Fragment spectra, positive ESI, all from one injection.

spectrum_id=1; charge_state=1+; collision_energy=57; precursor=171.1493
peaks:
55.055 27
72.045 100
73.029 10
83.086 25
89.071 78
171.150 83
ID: Ion C9H19N2O+, likely [M+H]+ of C9H18N2O; structure open. RT 3.4 min.
Ranked candidates for C9H18N2O [M+H]+: 3-Cyclohexyl-1,1-dimethylurea, CN(C)C(=O)NC1CCCCC1: 28% | not listed: 72%
Annotated peaks: m/z 55.055 C4H7+ (C5H12N2O lost) | m/z 72.045 C3H6NO+ (C6H13N lost) | m/z 83.086 C6H11+ (C3H8N2O lost) | m/z 89.071 C3H9N2O+ (C6H10 lost) | m/z 171.150 C9H19N2O+ (precursor)

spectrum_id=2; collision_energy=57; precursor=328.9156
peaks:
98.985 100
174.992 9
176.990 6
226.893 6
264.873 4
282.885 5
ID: Likely inorganic or metal-containing ion. The spectrum may be mixed. RT 3.4 min.

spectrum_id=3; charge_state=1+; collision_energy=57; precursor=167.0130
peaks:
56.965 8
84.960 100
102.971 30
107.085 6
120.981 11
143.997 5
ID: Likely inorganic or metal-containing ion. RT 3.4 min.

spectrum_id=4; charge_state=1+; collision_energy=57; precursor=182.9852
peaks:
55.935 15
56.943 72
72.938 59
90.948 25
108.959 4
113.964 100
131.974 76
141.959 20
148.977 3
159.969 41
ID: Likely inorganic or metal-containing ion. RT 3.4 min.

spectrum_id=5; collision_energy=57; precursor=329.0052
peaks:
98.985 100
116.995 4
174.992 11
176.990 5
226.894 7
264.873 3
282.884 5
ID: The ion is C9H19Cl3O4P+. Class: Organic phosphoric acids and derivatives. What was isolated is the M+2 isotope of that ion. RT 3.4 min.

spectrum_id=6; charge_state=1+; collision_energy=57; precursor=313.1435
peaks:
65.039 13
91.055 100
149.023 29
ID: Likely Benzyl butyl phthalate, CCCCOC(=O)c1ccccc1C(=O)OCc1ccccc1 or a close isomer (C19H20O4, [M+H]+). Class: Benzene and substituted derivatives. RT 3.4 min.
Ranked candidates for C19H20O4 [M+H]+: Benzyl butyl phthalate, CCCCOC(=O)c1ccccc1C(=O)OCc1ccccc1: 85% | not listed: 15%
Annotated peaks: m/z 65.039 C5H5+ | m/z 91.055 C7H7+ | m/z 149.023 C8H5O3+ (C11H16O lost)

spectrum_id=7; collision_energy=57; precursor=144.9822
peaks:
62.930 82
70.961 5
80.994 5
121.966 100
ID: Likely inorganic or metal-containing ion. RT 3.4 min.

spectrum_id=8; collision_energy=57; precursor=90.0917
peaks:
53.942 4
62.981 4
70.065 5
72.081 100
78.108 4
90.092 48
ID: Tentatively Dimethylethanolamine, CN(C)CCO or a related isomer (C4H11NO, [M+H]+). Class: Organonitrogen compounds. RT 3.4 min.
Ranked candidates for C4H11NO [M+H]+: Dimethylethanolamine, CN(C)CCO: 45% | not listed: 55%
Annotated peaks: m/z 72.081 C4H10N+ (H2O lost) | m/z 90.092 C4H12NO+ (precursor)

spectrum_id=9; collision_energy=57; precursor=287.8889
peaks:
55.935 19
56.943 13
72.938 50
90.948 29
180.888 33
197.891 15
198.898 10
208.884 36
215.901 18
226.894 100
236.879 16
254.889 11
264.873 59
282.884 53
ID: Likely inorganic or metal-containing ion. RT 3.5 min.

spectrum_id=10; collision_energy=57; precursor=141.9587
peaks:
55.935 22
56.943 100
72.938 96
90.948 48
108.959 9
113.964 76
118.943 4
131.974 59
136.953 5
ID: Likely inorganic or metal-containing ion. RT 3.5 min.

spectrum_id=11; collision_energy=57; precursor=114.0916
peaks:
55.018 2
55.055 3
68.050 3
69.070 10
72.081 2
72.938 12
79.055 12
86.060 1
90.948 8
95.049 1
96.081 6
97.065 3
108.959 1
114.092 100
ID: Tentatively Caprolactam, OC1=NCCCCC1 (C6H11NO, [M+H]+). RT 3.5 min.
Ranked candidates: Caprolactam, OC1=NCCCCC1 as [M+H]+: 70% | Aminocaproic acid, NCCCCCC(=O)O as [M+H-H2O]+: 4% | not listed: 26%
Annotated peaks: m/z 55.018 C3H3O+ (C3H9N lost) | m/z 55.055 C4H7+ (C2H5NO lost) | m/z 68.050 C4H6N+ (C2H6O lost) | m/z 69.070 C5H9+ (CH3NO lost) | m/z 72.081 C4H10N+ (C2H2O lost) | m/z 79.055 C6H7+ (H2O + NH3 lost) | m/z 86.060 C4H8NO+ (C2H4 lost) | m/z 96.081 C6H10N+ (H2O lost) | m/z 97.065 C6H9O+ (NH3 lost) | m/z 114.092 C6H12NO+ (precursor)

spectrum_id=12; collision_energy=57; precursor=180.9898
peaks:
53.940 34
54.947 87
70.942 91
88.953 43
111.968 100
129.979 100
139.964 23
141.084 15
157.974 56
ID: Likely inorganic or metal-containing ion. RT 3.5 min.

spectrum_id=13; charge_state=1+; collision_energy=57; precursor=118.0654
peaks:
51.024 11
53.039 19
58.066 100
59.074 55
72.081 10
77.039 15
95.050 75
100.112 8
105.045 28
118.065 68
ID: The ion is C8H8N+. The spectrum may be mixed. RT 3.5 min.

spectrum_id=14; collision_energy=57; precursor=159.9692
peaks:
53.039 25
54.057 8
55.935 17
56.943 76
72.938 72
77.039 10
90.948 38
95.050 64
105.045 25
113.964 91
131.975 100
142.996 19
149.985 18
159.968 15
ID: Probably not a sample metabolite as such: iron adduct ion, FeC3H6NO3+. RT 3.5 min.

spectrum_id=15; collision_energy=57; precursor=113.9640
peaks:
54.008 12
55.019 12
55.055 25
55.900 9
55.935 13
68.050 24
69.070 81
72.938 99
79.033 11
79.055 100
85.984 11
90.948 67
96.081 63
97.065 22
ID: Probably not a sample metabolite as such: iron adduct ion, FeC2H4NO+. The spectrum may be mixed. RT 3.5 min.

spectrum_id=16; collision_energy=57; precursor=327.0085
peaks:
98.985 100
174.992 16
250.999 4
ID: Ion formula probably C9H19Cl3O4P+. RT 3.5 min.
Ranked candidates for C9H18Cl3O4P [M+H]+: Tris(2-chloropropyl) phosphate, CC(Cl)COP(=O)(OCC(C)Cl)OCC(C)Cl: 39% | Tris(1-chloro-2-propyl)phosphate, CC(CCl)OP(=O)(OC(C)CCl)OC(C)CCl: 17% | bis(1-chloropropan-2-yl) 2-chloropropyl phosphate, CC(Cl)COP(=O)(OC(C)CCl)OC(C)CCl: 6% | 1-chloropropan-2-yl bis(2-chloropropyl) phosphate, CC(Cl)COP(=O)(OCC(C)Cl)OC(C)CCl: 4% | Tris(3-chloropropyl) phosphate, O=P(OCCCCl)(OCCCCl)OCCCCl: 4% | not listed: 30%

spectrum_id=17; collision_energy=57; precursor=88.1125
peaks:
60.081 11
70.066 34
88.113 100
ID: Ion C5H14N+, likely [M+H]+ of C5H13N; structure open. RT 3.5 min.

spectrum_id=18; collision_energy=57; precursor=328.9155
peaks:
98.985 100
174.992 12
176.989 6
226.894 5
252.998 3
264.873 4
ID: Likely inorganic or metal-containing ion. The spectrum may be mixed. RT 3.5 min.

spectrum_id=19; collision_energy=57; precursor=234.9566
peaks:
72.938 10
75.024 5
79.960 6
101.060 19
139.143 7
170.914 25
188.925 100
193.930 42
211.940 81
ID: Likely inorganic or metal-containing ion. RT 3.5 min.

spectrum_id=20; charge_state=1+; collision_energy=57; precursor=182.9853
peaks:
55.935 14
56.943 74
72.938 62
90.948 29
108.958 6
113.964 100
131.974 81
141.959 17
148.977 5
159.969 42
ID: Likely inorganic or metal-containing ion. RT 3.5 min.

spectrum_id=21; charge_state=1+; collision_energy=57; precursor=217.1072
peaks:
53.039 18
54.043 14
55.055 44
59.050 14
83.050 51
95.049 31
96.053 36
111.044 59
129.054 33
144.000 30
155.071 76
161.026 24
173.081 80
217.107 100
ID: Ion formula probably C10H17O5+. RT 3.5 min.
Ranked candidates: Lactone G (AA-DEG), O=C1CCCCC(=O)OCCOCCO1 as [M+H]+: 8% | 6-ethoxy-5,6-dihydropenillic acid, CCOCC(C)C1(O)OC(=O)C=C1OC as [M+H]+: 5% | bis(2-hydroxyethyl) hexanedioate, O=C(CCCCC(=O)OCCO)OCCO as [M+H-H2O]+: 3% | not listed: 84%
Annotated peaks: m/z 53.039 C4H5+ (C6H12O5 lost) | m/z 55.055 C4H7+ (C6H10O5 lost) | m/z 59.050 C3H7O+ (C7H10O4 lost) | m/z 83.050 C5H7O+ (C5H10O4 lost) | m/z 95.049 C6H7O+ (C4H10O4 lost) | m/z 111.044 C6H7O2+ (C4H10O3 lost) | m/z 129.054 C6H9O3+ (C4H8O2 lost) | m/z 155.071 C8H11O3+ (C2H6O2 lost) | m/z 173.081 C8H13O4+ (C2H4O lost) | m/z 217.107 C10H17O5+ (precursor)

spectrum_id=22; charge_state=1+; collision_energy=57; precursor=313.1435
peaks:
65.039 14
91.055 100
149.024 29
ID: Likely Benzyl butyl phthalate, CCCCOC(=O)c1ccccc1C(=O)OCc1ccccc1 or a close isomer (C19H20O4, [M+H]+). Class: Benzene and substituted derivatives. RT 3.5 min.
Ranked candidates for C19H20O4 [M+H]+: Benzyl butyl phthalate, CCCCOC(=O)c1ccccc1C(=O)OCc1ccccc1: 85% | not listed: 15%
Annotated peaks: m/z 65.039 C5H5+ | m/z 91.055 C7H7+ | m/z 149.024 C8H5O3+ (C11H16O lost)

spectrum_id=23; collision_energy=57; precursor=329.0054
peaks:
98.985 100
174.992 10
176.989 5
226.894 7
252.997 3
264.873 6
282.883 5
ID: Ion formula probably C9H19Cl3O4P+. What was isolated is the M+2 isotope of that ion. RT 3.5 min.

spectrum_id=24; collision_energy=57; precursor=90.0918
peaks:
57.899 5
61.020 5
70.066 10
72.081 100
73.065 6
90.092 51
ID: Tentatively Dimethylethanolamine, CN(C)CCO or a related isomer (C4H11NO, [M+H]+). Class: Organonitrogen compounds. RT 3.5 min.
Ranked candidates for C4H11NO [M+H]+: Dimethylethanolamine, CN(C)CCO: 45% | not listed: 55%
Annotated peaks: m/z 72.081 C4H10N+ (H2O lost) | m/z 73.065 C4H9O+ (NH3 lost) | m/z 90.092 C4H12NO+ (precursor)

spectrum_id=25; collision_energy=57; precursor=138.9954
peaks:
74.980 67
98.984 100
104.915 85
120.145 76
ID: Likely inorganic or metal-containing ion. RT 3.5 min.

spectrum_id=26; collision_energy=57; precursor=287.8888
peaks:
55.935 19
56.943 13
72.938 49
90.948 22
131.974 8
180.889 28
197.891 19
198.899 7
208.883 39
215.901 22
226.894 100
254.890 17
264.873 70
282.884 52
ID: Likely inorganic or metal-containing ion. RT 3.5 min.

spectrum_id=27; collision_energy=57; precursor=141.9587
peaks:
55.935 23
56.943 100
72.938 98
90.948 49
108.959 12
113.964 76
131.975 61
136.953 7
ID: Likely inorganic or metal-containing ion. RT 3.5 min.

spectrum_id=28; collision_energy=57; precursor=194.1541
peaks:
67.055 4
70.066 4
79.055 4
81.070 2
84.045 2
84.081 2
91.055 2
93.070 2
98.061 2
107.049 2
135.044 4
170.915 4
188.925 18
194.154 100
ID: The ion is C12H20NO+. RT 3.5 min.

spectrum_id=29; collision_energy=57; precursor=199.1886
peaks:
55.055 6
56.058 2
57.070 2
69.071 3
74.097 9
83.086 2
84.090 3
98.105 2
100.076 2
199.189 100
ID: [M+H]+ of C12H23NO, probably Azacyclotridecan-2-one, O=C1CCCCCCCCCCCN1. What was isolated is the M+1 isotope of that ion. RT 3.5 min.

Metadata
Instrument: Thermo Q Exactive HF hybrid Orbitrap
This injection: run type: blank
Project: Bioaccumulation and degradation of drugs in stool-derived communities
